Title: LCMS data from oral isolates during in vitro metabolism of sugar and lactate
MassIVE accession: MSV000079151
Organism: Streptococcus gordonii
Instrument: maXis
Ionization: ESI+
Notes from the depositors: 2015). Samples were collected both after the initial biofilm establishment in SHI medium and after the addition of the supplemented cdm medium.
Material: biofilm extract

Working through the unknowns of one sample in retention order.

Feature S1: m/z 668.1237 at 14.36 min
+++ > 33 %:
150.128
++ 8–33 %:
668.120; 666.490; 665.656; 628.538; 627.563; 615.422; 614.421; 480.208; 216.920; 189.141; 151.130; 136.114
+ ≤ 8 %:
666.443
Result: Fragments with one fitting formula: 150.128 C10H16N+.

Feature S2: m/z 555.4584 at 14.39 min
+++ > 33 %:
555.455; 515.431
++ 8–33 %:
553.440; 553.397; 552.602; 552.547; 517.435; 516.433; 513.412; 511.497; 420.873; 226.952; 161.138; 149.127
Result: Mass differences fit C3H6 to 513.412. Fragments with one fitting formula: 149.127 C6H17N2O2+.

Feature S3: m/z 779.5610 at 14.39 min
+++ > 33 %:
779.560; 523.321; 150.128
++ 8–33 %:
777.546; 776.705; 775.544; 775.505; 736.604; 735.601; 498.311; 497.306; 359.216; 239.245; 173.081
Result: Fragments with one fitting formula: 150.128 C10H16N+.

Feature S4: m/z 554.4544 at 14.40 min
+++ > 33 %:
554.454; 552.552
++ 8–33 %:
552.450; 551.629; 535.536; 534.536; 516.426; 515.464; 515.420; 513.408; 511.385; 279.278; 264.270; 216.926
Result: Unassigned.
